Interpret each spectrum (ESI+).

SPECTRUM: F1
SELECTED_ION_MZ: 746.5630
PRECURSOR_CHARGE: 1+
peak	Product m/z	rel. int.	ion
1	71.086	26	C5H11+
2	73.065	8	C4H9O+
3	85.101	22	C6H13+
4	87.044	12	C4H7O2+
5	89.060	100	C4H9O2+
6	117.091	9	C6H13O2+
7	131.070	4	C6H11O3+
8	133.086	62	C6H13O3+
9	177.112	21	C8H17O4+
10	183.211	5	C13H27+
11	221.139	5	C10H21O5+
12	447.347	4
Tentatively CCCCCCCCCCCCCOCCOCCOCCOCCOCCOCCOCCOCCOCCOCCOCCOCCO or a related isomer (C37H76O13, [M+NH4]+). Estimated probability 0.50. Observed at 805 s.
Possible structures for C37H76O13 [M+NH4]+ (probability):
  0.37 CCCCCCCCCCCCCOCCOCCOCCOCCOCCOCCOCCOCCOCCOCCOCCOCCO
  0.04 CC(C)CCCCCCCCCCOCCOCCOCCOCCOCCOCCOCCOCCOCCOCCOCCOCCO
  0.59 not listed

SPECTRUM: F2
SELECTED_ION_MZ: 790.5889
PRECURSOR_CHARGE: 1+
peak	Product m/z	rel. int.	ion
1	71.086	26	C5H11+
2	73.065	8	C4H9O+
3	85.101	21	C6H13+
4	87.044	14	C4H7O2+
5	89.060	100	C4H9O2+
6	107.071	5	C4H11O3+
7	117.091	10	C6H13O2+
8	131.070	5	C6H11O3+
9	133.086	63	C6H13O3+
10	177.112	22	C8H17O4+
11	183.211	6	C13H27+
12	447.347	8
Ion C39H84NO14+, likely [M+NH4]+ of C39H80O14; structure open. Estimated probability 0.88. Observed at 803 s.
Possible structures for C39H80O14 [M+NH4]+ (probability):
  0.26 CCCCCCCCCCCCCOCCOCCOCCOCCOCCOCCOCCOCCOCCOCCOCCOCCOCCO
  0.05 CC(C)CCCCCCCCCCOCCOCCOCCOCCOCCOCCOCCOCCOCCOCCOCCOCCOCCO
  0.69 not listed

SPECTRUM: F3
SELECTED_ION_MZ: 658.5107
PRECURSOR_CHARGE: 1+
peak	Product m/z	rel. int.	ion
1	71.086	34	C5H11+
2	73.065	7	C4H9O+
3	85.101	25	C6H13+
4	87.044	9	C4H7O2+
5	89.060	100	C4H9O2+
6	99.117	4	C7H15+
7	113.132	4	C8H17+
8	117.091	9	C6H13O2+
9	133.086	60	C6H13O3+
10	177.112	21	C8H17O4+
11	183.211	4	C13H27+
12	221.139	4	C10H21O5+
13	641.486	5	C33H69O11+ (NH3 lost)
Tentatively C13-Alcohol-10-ethoxylate, CCCCCCCCCCCCCOCCOCCOCCOCCOCCOCCOCCOCCOCCOCCO or a related isomer (C33H68O11, [M+NH4]+). Likely class: Organooxygen compounds. Estimated probability 0.53. Observed at 798 s.
Possible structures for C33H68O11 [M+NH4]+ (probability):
  0.38 C13-Alcohol-10-ethoxylate, CCCCCCCCCCCCCOCCOCCOCCOCCOCCOCCOCCOCCOCCOCCO
  0.04 CC(C)CCCCCCCCCCOCCOCCOCCOCCOCCOCCOCCOCCOCCOCCO
  0.58 not listed

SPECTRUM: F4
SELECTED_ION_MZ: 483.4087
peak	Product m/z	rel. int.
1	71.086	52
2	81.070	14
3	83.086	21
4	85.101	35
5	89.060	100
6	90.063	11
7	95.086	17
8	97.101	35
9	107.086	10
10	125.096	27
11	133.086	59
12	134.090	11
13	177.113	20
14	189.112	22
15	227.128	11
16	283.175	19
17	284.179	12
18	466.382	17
Ion C25H56NO7+, likely [M+NH4]+ of C25H52O7; structure open. Likely class: Organooxygen compounds. What was isolated is the M+1 isotope of that ion. Estimated probability 0.81. Observed at 792 s.

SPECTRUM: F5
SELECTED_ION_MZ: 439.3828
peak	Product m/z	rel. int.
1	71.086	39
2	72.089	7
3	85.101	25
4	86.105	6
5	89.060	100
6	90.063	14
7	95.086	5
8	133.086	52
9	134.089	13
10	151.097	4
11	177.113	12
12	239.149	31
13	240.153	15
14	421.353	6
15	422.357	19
Ion C23H52NO6+, likely [M+NH4]+ of C23H48O6; structure open. Likely class: Organooxygen compounds. What was isolated is the M+1 isotope of that ion. Estimated probability 0.92. Observed at 804 s.

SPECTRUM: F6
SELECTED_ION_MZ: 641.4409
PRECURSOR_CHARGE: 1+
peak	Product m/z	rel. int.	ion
1	71.086	42	C5H11+
2	81.070	20	C6H9+
3	83.086	14	C6H11+
4	85.101	30	C6H13+
5	89.060	100
6	93.070	14	C7H9+
7	95.086	31	C7H11+
8	97.101	16	C7H13+
9	105.070	17	C8H9+
10	107.086	23	C8H11+
11	109.101	26	C8H13+
12	133.086	59
13	137.133	18	C10H17+
14	155.143	19	C10H19O+
15	435.326	20	C30H43O2+
16	453.338	18	C30H45O3+
17	623.433	27	C39H59O6+ (H2O lost)
18	641.447	20	precursor
Best ion formula, uncertain: C39H61O7+. Another ion of the same compound would help confirm this. Estimated probability 0.85. Observed at 793 s.

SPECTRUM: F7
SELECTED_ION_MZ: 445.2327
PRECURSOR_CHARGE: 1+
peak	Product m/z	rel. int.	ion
1	177.029	3	C4H11NaO4P+
2	179.068	13	C8H12NaO3+
3	231.039	2	C7H13NaO5P+
4	259.034	12	C8H13NaO6P+
5	287.102	5	C11H21NaO5P+
6	315.096	13	C12H21NaO6P+
7	333.108	5	C12H23NaO7P+
8	343.165	6	C15H29NaO5P+
9	345.181	1	C15H31NaO5P+
10	371.160	4	C16H29NaO6P+ (C4H10O lost)
11	389.170	15	C16H31NaO7P+ (C4H8 lost)
12	445.233	100	precursor
[M+Na]+ of C20H39O7P; best candidate, uncertain: dibutyl 2-dibutoxyphosphorylbutanedioate, CCCCOC(=O)CC(C(=O)OCCCC)P(=O)(OCCCC)OCCCC. Likely class: Organic phosphonic acids and derivatives. Estimated probability 0.54. Observed at 786 s.
Possible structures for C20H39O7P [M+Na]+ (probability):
  0.54 dibutyl 2-dibutoxyphosphorylbutanedioate, CCCCOC(=O)CC(C(=O)OCCCC)P(=O)(OCCCC)OCCCC
  0.06 CC(C)COC(=O)CC(C(=O)OCC(C)C)P(=O)(OCC(C)C)OCC(C)C (in silico)
  0.40 not listed

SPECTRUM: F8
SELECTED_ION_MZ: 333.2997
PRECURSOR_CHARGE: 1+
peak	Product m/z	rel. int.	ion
1	71.086	96	C5H11+
2	81.070	7	C6H9+
3	85.101	68	C6H13+
4	89.060	100
5	93.070	8	C7H9+
6	95.086	6	C7H11+
7	105.070	7	C8H9+
8	107.070	6	C4H11O3+
9	107.086	6	C8H11+
10	119.086	5	C9H11+
11	121.101	4	C9H13+
12	133.086	16
13	133.101	5	C10H13+
14	151.097	54	C6H15O4+
Tentatively 2-[2-(2-tridecoxyethoxy)ethoxy]ethanol, CCCCCCCCCCCCCOCCOCCOCCO or a related isomer (C19H40O4, [M+H]+). Likely class: Organooxygen compounds. Estimated probability 0.60. Observed at 799 s.
Possible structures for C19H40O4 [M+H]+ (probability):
  0.60 2-[2-(2-tridecoxyethoxy)ethoxy]ethanol, CCCCCCCCCCCCCOCCOCCOCCO
  0.04 2-[2-[2-(11-methyldodecoxy)ethoxy]ethoxy]ethanol, CC(C)CCCCCCCCCCOCCOCCOCCO
  0.36 not listed

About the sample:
Organism or sample type: Solanum lycopersicum
Instrument: Q Exactive
Run details: extract: methanol-water (1:1); method: Scherzo column, positive ESI, Q Exactive; material: Seed
Study: Tomato Endophyte Positive Mode
Keywords: Tomato, Endophyte
Accession: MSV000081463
